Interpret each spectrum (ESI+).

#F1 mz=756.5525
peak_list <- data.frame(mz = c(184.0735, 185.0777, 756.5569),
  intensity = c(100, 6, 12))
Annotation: Likely formula C42H78NO8P ([M+H]+, ion C42H79NO8P+). It comes off at 248 s. Energy setting: 20.

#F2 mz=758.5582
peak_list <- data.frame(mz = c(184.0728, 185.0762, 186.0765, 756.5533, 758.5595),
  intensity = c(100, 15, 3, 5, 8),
  ann = c("C5H15NO4P+", NA, NA, NA, NA))
Annotation: Likely the lipid PC 34:2 (C42H80NO8P, [M+H]+). A better scan would help confirm this. It comes off at 239 s. Energy setting: 20.

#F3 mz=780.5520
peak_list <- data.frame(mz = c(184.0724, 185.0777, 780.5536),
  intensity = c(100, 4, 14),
  ann = c("C5H15NO4P+", NA, "C44H79NO8P+ precursor"))
Annotation: Likely formula C44H78NO8P ([M+H]+, ion C44H79NO8P+). Likely class: Glycerophospholipids. A better scan would help confirm this. It comes off at 236 s. Energy setting: 20.

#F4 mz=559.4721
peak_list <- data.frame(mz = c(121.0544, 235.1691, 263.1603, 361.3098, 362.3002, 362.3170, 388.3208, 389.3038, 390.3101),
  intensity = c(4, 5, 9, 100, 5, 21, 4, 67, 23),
  ann = c(NA, NA, "C14H24NaO3+", NA, NA, NA, NA, "C23H42NaO3+", NA))
Annotation: Tentative composition C34H64NaO4+. Another ion of the same compound would help confirm this. It comes off at 246 s. Energy setting: 20.

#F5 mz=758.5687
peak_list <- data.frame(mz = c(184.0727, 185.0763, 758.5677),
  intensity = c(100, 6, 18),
  ann = c("C5H15NO4P+", NA, "C42H81NO8P+ precursor"))
Annotation: A weak lead: PC 34:2, C42H80NO8P, [M+H]+. It comes off at 249 s. Energy setting: 20.

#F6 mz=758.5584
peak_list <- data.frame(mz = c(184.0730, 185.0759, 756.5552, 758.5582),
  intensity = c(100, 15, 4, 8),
  ann = c("C5H15NO4P+", NA, NA, NA))
Annotation: Likely the lipid PC 34:2 (C42H80NO8P, [M+H]+). A better scan would help confirm this. It comes off at 237 s. Energy setting: 20.

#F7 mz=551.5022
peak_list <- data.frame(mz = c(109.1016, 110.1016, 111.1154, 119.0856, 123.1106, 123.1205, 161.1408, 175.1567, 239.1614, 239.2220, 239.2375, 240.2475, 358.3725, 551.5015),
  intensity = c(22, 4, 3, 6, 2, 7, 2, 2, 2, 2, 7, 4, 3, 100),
  ann = c("C8H13+", NA, "C8H15+", "C9H11+", NA, NA, NA, NA, "C14H23O3+", NA, "C16H31O+", NA, NA, "C35H67O4+ precursor"))
Annotation: Ion formula C35H67O4+; adduct and structure open. Likely class: Glycerolipids. A better scan would help confirm this. It comes off at 238 s. Energy setting: 20.

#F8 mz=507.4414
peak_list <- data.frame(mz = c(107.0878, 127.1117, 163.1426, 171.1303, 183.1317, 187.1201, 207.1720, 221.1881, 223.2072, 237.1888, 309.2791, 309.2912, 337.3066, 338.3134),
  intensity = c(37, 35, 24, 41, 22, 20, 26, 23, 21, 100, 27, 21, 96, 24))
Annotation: Small ions: 163.1426 C7H19N2O2+. It comes off at 235 s. Energy setting: 20.

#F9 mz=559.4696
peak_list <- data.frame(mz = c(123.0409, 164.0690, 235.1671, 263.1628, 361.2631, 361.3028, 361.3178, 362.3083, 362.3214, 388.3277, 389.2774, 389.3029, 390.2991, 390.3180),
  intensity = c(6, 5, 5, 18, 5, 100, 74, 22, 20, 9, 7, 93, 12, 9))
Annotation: Ion formula C34H64NaO4+; adduct and structure open. Another ion of the same compound would help confirm this. Much of the strong signal is not assigned to this ion. It comes off at 247 s. Energy setting: 20.

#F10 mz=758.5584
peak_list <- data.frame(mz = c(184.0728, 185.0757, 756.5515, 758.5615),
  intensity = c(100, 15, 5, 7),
  ann = c("C5H15NO4P+", NA, NA, "C42H81NO8P+ precursor"))
Annotation: Likely the lipid PC 34:2 (C42H80NO8P, [M+H]+). A better scan would help confirm this. It comes off at 238 s. Energy setting: 20.

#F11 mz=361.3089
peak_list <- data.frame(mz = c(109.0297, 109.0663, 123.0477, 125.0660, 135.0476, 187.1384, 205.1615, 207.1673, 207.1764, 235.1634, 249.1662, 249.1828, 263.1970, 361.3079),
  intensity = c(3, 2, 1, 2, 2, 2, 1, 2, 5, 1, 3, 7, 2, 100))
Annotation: Ranked ion formulas (unconfirmed): C24H41O2+ (37% of fragment height). It comes off at 242 s. Energy setting: 20.

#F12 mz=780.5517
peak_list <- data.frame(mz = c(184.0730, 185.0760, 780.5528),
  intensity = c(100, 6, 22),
  ann = c("C5H15NO4P+", NA, "C44H79NO8P+ precursor"))
Annotation: Likely formula C44H78NO8P ([M+H]+, ion C44H79NO8P+). Likely class: Glycerophospholipids. A better scan would help confirm this. It comes off at 232 s. Energy setting: 20.

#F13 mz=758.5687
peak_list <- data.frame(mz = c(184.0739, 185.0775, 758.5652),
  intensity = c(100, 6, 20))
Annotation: A weak lead: PC 34:2, C42H80NO8P, [M+H]+. It comes off at 250 s. Energy setting: 20.

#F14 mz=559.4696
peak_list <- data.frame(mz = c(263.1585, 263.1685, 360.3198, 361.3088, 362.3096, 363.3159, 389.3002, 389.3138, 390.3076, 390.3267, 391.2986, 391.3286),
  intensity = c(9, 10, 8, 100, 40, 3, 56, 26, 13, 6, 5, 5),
  ann = c(NA, NA, NA, NA, NA, NA, "C23H42NaO3+", NA, NA, NA, NA, NA))
Annotation: Tentative composition C34H64NaO4+. Another ion of the same compound would help confirm this. It comes off at 248 s. Energy setting: 20.

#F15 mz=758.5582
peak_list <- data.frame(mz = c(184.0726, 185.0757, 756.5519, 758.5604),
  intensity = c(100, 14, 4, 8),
  ann = c("C5H15NO4P+", NA, NA, NA))
Annotation: Likely the lipid PC 34:2 (C42H80NO8P, [M+H]+). A better scan would help confirm this. It comes off at 240 s. Energy setting: 20.

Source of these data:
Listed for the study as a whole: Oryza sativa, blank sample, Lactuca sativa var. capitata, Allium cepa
Instrument: Waters Xevo G2 Q-Tof
Sample metadata: organism: Houttuynia cordata; tissue: shoot system
Title: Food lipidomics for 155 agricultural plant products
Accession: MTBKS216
